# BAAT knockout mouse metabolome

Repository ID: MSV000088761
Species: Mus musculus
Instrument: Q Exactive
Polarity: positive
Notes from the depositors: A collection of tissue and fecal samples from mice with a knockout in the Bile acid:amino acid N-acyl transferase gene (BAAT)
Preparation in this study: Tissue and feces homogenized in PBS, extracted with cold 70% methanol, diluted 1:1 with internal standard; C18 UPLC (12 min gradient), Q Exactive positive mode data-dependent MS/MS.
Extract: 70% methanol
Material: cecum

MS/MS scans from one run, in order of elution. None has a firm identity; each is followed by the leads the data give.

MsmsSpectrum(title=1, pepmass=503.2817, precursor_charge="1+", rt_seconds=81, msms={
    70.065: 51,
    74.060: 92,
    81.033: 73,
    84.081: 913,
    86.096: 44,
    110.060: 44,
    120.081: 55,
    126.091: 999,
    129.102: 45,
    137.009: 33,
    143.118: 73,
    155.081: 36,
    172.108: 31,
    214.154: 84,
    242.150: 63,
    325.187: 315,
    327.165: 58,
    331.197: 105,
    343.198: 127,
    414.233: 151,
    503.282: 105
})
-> Small ions: 143.118 C7H15N2O+, 126.091 C7H12NO+, 120.081 C8H10N+, 84.081 C5H10N+, 81.033 C5H5O+, 74.060 C3H8NO+, 70.065 C4H8N+. Possible markers: 84.081 (lysine or pipecolate immonium). Ranked ion formulas (unconfirmed): C21H39N6O8+ (score 0.11, explains 100%).

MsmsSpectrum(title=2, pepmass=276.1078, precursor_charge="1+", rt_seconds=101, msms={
    60.045: (64, "C2H6NO+"),
    62.005: 31,
    84.044: (63, "C4H6NO+"),
    84.081: (76, "C5H10N+"),
    86.096: (74, "C5H12N+"),
    96.044: (133, "C5H6NO+"),
    97.029: (40, "C5H5O2+"),
    98.060: (116, "C5H8NO+"),
    109.028: (44, "C6H5O2+"),
    114.865: 32,
    126.055: (249, "C6H8NO2+"),
    138.055: (999, "C7H8NO2+"),
    144.065: (260, "C6H10NO3+"),
    163.993: 37,
    168.066: (178, "C8H10NO3+"),
    173.128: 49,
    180.888: 64,
    186.076: (194, "C8H12NO4+ (loss of C3H6O3)"),
    208.178: 32,
    208.880: 34,
    226.894: 80,
    228.003: 48,
    252.873: 66,
    254.192: 37,
    259.143: 65,
    276.107: (94, "C11H18NO7+ (precursor)")
})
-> [M+H-H2O]+ of C11H19NO8, probably N-Acetylmuramic Acid, CC(=O)NC1C(O)OC(CO)C(O)C1OC(C)C(=O)O. Class: Organooxygen compounds. (p = 0.75).
Candidates, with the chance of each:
- 0.75 N-Acetylmuramic Acid, CC(=O)NC1C(O)OC(CO)C(O)C1OC(C)C(=O)O as [M+H-H2O]+
- 0.13 CC(O)=NC1C2OCC(O2)C(O)C1OC(C)C(=O)O as [M+H]+
- 0.12 none of these

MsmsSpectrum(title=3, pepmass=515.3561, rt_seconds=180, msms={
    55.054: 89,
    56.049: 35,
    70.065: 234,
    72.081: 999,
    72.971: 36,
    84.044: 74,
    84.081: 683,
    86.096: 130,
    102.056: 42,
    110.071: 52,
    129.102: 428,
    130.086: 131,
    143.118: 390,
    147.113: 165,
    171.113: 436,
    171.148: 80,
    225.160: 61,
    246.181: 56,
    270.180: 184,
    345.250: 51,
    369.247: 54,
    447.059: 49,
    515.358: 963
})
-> Small ions: 171.113 C8H15N2O2+, 147.113 C6H15N2O2+, 143.118 C7H15N2O+, 130.086 C6H12NO2+, 129.102 C6H13N2O+, 110.071 C5H8N3+, 86.096 C5H12N+, 84.081 C5H10N+, 84.044 C4H6NO+, 72.081 C4H10N+, 70.065 C4H8N+, 55.054 C4H7+. Possible markers: 84.081 (lysine or pipecolate immonium), 70.065 (proline immonium).

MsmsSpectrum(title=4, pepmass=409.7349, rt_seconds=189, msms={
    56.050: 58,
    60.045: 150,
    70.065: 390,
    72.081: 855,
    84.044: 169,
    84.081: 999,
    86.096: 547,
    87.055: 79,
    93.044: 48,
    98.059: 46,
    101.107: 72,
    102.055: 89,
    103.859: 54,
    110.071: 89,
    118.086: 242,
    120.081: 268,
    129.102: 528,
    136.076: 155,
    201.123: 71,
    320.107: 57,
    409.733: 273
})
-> Small ions: 136.076 C8H10NO+, 129.102 C6H13N2O+, 120.081 C8H10N+, 118.086 C5H12NO2+, 110.071 C5H8N3+, 102.055 C4H8NO2+, 101.107 C5H13N2+, 87.055 C3H7N2O+, 86.096 C5H12N+, 84.081 C5H10N+, 84.044 C4H6NO+, 72.081 C4H10N+, 70.065 C4H8N+, 60.045 C2H6NO+, 56.050 C3H6N+. Possible markers: 136.076 (tyrosine immonium), 120.081 (phenylalanine immonium), 86.096 (leucine or isoleucine immonium).

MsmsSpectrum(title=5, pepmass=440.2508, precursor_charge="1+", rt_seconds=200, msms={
    70.065: (999, "C4H8N+"),
    72.081: (89, "C4H10N+"),
    84.081: (128, "C5H10N+"),
    86.097: (55, "C5H12N+"),
    98.060: (40, "C5H8NO+"),
    110.072: (50, "C5H8N3+"),
    129.102: (46, "C6H13N2O+"),
    201.123: (308, "C9H17N2O3+"),
    298.176: (527, "C14H24N3O4+"),
    352.155: 38,
    440.256: 109
})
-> Tentative composition C20H34N5O6+. (p = 0.60)

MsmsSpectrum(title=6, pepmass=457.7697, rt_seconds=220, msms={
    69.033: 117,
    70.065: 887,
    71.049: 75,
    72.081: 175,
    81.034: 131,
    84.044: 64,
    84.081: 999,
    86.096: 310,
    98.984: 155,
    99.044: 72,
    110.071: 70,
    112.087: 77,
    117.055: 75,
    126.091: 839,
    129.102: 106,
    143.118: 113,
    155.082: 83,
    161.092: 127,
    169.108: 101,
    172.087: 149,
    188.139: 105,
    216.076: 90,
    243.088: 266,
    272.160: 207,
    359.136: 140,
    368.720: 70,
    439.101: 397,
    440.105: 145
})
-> Small ions: 172.087 C10H10N3+, 169.108 C7H13N4O+, 161.092 C6H13N2O3+, 155.082 C7H11N2O2+, 143.118 C7H15N2O+, 129.102 C6H13N2O+, 126.091 C7H12NO+, 117.055 C5H9O3+, 112.087 C5H10N3+, 110.071 C5H8N3+, 99.044 C5H7O2+, 86.096 C5H12N+, 84.081 C5H10N+, 84.044 C4H6NO+, 81.034 C5H5O+, 72.081 C4H10N+, 71.049 C4H7O+, 70.065 C4H8N+, 69.033 C4H5O+. Possible markers: 86.096 (leucine or isoleucine immonium), 84.081 (lysine or pipecolate immonium), 70.065 (proline immonium).

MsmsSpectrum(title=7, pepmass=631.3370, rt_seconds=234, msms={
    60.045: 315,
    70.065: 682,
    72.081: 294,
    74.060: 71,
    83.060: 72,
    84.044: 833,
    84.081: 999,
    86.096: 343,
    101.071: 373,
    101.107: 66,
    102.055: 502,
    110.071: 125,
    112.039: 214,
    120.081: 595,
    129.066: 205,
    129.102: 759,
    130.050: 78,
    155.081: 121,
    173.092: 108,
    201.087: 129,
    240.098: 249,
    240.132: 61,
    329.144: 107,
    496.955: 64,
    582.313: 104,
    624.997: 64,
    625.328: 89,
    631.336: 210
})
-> Small ions: 173.092 C7H13N2O3+, 155.081 C7H11N2O2+, 130.050 C5H8NO3+, 129.102 C6H13N2O+, 129.066 C5H9N2O2+, 120.081 C8H10N+, 112.039 C5H6NO2+, 110.071 C5H8N3+, 102.055 C4H8NO2+, 101.107 C5H13N2+, 101.071 C4H9N2O+, 86.096 C5H12N+, 84.081 C5H10N+, 84.044 C4H6NO+, 83.060 C4H7N2+, 74.060 C3H8NO+, 72.081 C4H10N+, 70.065 C4H8N+, 60.045 C2H6NO+. Possible markers: 120.081 (phenylalanine immonium), 86.096 (leucine or isoleucine immonium), 84.081 (lysine or pipecolate immonium).

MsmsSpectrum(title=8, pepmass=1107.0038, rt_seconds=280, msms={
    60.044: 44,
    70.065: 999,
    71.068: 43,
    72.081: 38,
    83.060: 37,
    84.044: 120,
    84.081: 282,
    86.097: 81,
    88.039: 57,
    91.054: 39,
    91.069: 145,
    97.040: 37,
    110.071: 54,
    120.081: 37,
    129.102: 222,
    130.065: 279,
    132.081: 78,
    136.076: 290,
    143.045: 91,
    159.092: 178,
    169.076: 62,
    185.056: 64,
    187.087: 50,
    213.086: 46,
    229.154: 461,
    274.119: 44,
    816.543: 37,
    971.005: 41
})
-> Small ions: 159.092 C10H11N2+, 143.045 C5H7N2O3+, 136.076 C8H10NO+, 132.081 C9H10N+, 130.065 C9H8N+, 129.102 C6H13N2O+, 110.071 C5H8N3+, 88.039 C3H6NO2+, 86.097 C5H12N+, 84.081 C5H10N+, 84.044 C4H6NO+, 70.065 C4H8N+. Possible markers: 159.092 (tryptophan immonium), 136.076 (tyrosine immonium), 130.065 (indole methylene).

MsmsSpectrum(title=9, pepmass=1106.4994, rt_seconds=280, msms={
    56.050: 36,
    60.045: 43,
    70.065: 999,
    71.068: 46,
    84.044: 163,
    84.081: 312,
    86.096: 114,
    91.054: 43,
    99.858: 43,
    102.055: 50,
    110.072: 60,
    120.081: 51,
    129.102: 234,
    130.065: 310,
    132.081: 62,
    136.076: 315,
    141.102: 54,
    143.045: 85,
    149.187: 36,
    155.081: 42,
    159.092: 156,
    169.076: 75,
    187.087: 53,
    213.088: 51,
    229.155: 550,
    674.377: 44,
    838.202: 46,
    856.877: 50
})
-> Small ions: 159.092 C10H11N2+, 143.045 C5H7N2O3+, 141.102 C7H13N2O+, 136.076 C8H10NO+, 132.081 C9H10N+, 130.065 C9H8N+, 129.102 C6H13N2O+, 120.081 C8H10N+, 110.072 C5H8N3+, 102.055 C4H8NO2+, 86.096 C5H12N+, 84.081 C5H10N+, 84.044 C4H6NO+, 70.065 C4H8N+. Possible markers: 159.092 (tryptophan immonium), 136.076 (tyrosine immonium), 130.065 (indole methylene).

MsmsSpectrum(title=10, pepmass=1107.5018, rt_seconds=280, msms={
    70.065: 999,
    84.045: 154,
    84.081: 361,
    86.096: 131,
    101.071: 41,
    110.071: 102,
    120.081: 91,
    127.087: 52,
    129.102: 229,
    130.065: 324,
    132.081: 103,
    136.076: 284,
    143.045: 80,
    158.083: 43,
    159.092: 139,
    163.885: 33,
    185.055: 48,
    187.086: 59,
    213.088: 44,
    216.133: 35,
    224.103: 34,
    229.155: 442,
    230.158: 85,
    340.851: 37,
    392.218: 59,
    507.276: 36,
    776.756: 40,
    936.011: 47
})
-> Small ions: 159.092 C10H11N2+, 143.045 C5H7N2O3+, 136.076 C8H10NO+, 132.081 C9H10N+, 130.065 C9H8N+, 129.102 C6H13N2O+, 127.087 C6H11N2O+, 120.081 C8H10N+, 110.071 C5H8N3+, 86.096 C5H12N+, 84.081 C5H10N+, 84.045 C4H6NO+, 70.065 C4H8N+. Possible markers: 136.076 (tyrosine immonium), 130.065 (indole methylene), 84.081 (lysine or pipecolate immonium).

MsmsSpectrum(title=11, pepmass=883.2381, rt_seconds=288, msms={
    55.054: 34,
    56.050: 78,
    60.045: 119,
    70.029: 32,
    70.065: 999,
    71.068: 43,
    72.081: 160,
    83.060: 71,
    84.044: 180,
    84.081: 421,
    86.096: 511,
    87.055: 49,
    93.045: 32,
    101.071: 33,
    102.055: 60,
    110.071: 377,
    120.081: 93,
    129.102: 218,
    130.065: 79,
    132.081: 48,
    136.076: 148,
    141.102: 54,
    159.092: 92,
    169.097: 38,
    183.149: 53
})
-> Small ions: 159.092 C10H11N2+, 141.102 C7H13N2O+, 136.076 C8H10NO+, 130.065 C9H8N+, 129.102 C6H13N2O+, 120.081 C8H10N+, 110.071 C5H8N3+, 102.055 C4H8NO2+, 86.096 C5H12N+, 84.081 C5H10N+, 84.044 C4H6NO+, 83.060 C4H7N2+, 72.081 C4H10N+, 70.065 C4H8N+, 60.045 C2H6NO+, 56.050 C3H6N+. Possible markers: 110.071 (histidine immonium), 86.096 (leucine or isoleucine immonium), 84.081 (lysine or pipecolate immonium).

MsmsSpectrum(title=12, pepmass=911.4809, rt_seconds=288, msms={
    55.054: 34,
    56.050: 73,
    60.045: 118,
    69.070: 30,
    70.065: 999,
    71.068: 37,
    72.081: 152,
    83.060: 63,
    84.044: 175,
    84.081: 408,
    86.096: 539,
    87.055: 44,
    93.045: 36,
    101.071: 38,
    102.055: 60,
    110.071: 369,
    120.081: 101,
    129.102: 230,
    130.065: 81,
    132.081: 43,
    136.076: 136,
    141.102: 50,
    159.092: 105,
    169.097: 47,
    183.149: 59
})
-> Small ions: 159.092 C10H11N2+, 136.076 C8H10NO+, 130.065 C9H8N+, 129.102 C6H13N2O+, 120.081 C8H10N+, 110.071 C5H8N3+, 102.055 C4H8NO2+, 86.096 C5H12N+, 84.081 C5H10N+, 84.044 C4H6NO+, 83.060 C4H7N2+, 72.081 C4H10N+, 70.065 C4H8N+, 60.045 C2H6NO+, 56.050 C3H6N+. Possible markers: 110.071 (histidine immonium), 86.096 (leucine or isoleucine immonium), 84.081 (lysine or pipecolate immonium).

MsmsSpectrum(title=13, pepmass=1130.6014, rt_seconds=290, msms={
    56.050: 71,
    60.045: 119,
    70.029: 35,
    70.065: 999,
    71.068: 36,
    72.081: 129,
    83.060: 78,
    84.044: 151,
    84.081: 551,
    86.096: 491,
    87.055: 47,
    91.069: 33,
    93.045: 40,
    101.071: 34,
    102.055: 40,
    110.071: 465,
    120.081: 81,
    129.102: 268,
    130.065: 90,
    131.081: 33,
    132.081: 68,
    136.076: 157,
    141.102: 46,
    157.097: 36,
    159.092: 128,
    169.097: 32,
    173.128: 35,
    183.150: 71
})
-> Small ions: 159.092 C10H11N2+, 136.076 C8H10NO+, 132.081 C9H10N+, 130.065 C9H8N+, 129.102 C6H13N2O+, 120.081 C8H10N+, 110.071 C5H8N3+, 86.096 C5H12N+, 84.081 C5H10N+, 84.044 C4H6NO+, 83.060 C4H7N2+, 72.081 C4H10N+, 70.065 C4H8N+, 60.045 C2H6NO+, 56.050 C3H6N+. Possible markers: 136.076 (tyrosine immonium), 110.071 (histidine immonium), 86.096 (leucine or isoleucine immonium).

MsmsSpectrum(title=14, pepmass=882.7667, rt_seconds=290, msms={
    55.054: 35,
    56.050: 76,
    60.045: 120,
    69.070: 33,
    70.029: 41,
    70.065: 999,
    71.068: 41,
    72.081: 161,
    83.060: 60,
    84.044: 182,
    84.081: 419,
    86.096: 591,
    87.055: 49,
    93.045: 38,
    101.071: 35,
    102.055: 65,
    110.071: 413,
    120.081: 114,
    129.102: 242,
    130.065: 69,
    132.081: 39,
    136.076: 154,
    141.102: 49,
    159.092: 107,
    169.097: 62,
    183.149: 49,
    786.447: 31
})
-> Small ions: 169.097 C8H13N2O2+, 159.092 C10H11N2+, 136.076 C8H10NO+, 130.065 C9H8N+, 129.102 C6H13N2O+, 120.081 C8H10N+, 110.071 C5H8N3+, 102.055 C4H8NO2+, 86.096 C5H12N+, 84.081 C5H10N+, 84.044 C4H6NO+, 83.060 C4H7N2+, 72.081 C4H10N+, 70.065 C4H8N+, 60.045 C2H6NO+, 56.050 C3H6N+. Possible markers: 136.076 (tyrosine immonium), 110.071 (histidine immonium), 86.096 (leucine or isoleucine immonium).

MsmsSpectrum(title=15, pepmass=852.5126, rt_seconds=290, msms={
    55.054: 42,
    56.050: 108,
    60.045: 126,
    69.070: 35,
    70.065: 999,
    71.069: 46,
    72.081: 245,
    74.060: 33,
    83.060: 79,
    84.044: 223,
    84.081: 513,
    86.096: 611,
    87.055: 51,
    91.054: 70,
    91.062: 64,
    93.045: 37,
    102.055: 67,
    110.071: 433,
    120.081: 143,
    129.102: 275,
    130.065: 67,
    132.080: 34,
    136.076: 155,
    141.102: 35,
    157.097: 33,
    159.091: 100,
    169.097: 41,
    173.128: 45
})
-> Small ions: 159.091 C10H11N2+, 136.076 C8H10NO+, 130.065 C9H8N+, 129.102 C6H13N2O+, 120.081 C8H10N+, 110.071 C5H8N3+, 102.055 C4H8NO2+, 91.054 C7H7+, 87.055 C3H7N2O+, 86.096 C5H12N+, 84.081 C5H10N+, 84.044 C4H6NO+, 83.060 C4H7N2+, 72.081 C4H10N+, 70.065 C4H8N+, 60.045 C2H6NO+, 56.050 C3H6N+. Possible markers: 136.076 (tyrosine immonium), 110.071 (histidine immonium), 86.096 (leucine or isoleucine immonium).

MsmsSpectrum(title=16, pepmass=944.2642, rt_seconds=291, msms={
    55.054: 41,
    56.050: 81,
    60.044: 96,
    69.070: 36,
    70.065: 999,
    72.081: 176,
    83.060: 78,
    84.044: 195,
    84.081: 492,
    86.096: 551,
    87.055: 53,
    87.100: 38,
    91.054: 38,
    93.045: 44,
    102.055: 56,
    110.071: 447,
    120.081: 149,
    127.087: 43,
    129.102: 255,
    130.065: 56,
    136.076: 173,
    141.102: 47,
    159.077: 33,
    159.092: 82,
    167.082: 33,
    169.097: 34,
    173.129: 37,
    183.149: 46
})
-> Small ions: 159.092 C10H11N2+, 136.076 C8H10NO+, 130.065 C9H8N+, 129.102 C6H13N2O+, 120.081 C8H10N+, 110.071 C5H8N3+, 102.055 C4H8NO2+, 87.055 C3H7N2O+, 86.096 C5H12N+, 84.081 C5H10N+, 84.044 C4H6NO+, 83.060 C4H7N2+, 72.081 C4H10N+, 70.065 C4H8N+, 60.044 C2H6NO+, 56.050 C3H6N+. Possible markers: 136.076 (tyrosine immonium), 110.071 (histidine immonium), 86.096 (leucine or isoleucine immonium).

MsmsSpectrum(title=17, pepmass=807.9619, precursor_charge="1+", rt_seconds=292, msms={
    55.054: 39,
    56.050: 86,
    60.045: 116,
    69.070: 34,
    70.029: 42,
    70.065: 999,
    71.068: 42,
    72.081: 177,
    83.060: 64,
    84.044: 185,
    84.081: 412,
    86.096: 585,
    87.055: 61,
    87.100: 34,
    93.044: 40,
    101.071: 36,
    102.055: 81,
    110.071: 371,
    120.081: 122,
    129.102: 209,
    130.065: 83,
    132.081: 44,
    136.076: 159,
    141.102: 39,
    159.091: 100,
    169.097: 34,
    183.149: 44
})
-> Small ions: 159.091 C10H11N2+, 136.076 C8H10NO+, 130.065 C9H8N+, 129.102 C6H13N2O+, 120.081 C8H10N+, 110.071 C5H8N3+, 102.055 C4H8NO2+, 87.055 C3H7N2O+, 86.096 C5H12N+, 84.081 C5H10N+, 84.044 C4H6NO+, 83.060 C4H7N2+, 72.081 C4H10N+, 70.065 C4H8N+, 60.045 C2H6NO+, 56.050 C3H6N+. Possible markers: 136.076 (tyrosine immonium), 110.071 (histidine immonium), 86.096 (leucine or isoleucine immonium).

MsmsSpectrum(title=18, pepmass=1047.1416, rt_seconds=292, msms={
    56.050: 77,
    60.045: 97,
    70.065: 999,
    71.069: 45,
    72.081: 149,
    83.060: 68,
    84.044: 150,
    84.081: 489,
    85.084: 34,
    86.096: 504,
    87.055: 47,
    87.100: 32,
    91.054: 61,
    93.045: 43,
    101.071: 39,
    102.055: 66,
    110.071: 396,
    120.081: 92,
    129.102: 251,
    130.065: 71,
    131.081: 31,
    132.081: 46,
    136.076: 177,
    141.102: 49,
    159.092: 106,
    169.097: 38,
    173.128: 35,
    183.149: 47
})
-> Small ions: 159.092 C10H11N2+, 136.076 C8H10NO+, 130.065 C9H8N+, 129.102 C6H13N2O+, 120.081 C8H10N+, 110.071 C5H8N3+, 102.055 C4H8NO2+, 91.054 C7H7+, 86.096 C5H12N+, 84.081 C5H10N+, 84.044 C4H6NO+, 83.060 C4H7N2+, 72.081 C4H10N+, 70.065 C4H8N+, 60.045 C2H6NO+, 56.050 C3H6N+. Possible markers: 136.076 (tyrosine immonium), 110.071 (histidine immonium), 86.096 (leucine or isoleucine immonium).

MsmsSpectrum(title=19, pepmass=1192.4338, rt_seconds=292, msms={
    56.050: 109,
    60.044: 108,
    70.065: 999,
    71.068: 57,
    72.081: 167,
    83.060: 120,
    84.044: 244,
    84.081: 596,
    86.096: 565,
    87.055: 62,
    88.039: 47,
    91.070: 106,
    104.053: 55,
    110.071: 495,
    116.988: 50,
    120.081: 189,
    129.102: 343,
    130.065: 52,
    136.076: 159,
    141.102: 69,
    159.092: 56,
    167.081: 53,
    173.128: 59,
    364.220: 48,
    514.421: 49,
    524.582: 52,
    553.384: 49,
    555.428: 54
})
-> Small ions: 141.102 C7H13N2O+, 136.076 C8H10NO+, 130.065 C9H8N+, 129.102 C6H13N2O+, 120.081 C8H10N+, 110.071 C5H8N3+, 87.055 C3H7N2O+, 86.096 C5H12N+, 84.081 C5H10N+, 84.044 C4H6NO+, 83.060 C4H7N2+, 72.081 C4H10N+, 70.065 C4H8N+, 60.044 C2H6NO+, 56.050 C3H6N+. Possible markers: 136.076 (tyrosine immonium), 120.081 (phenylalanine immonium), 110.071 (histidine immonium).
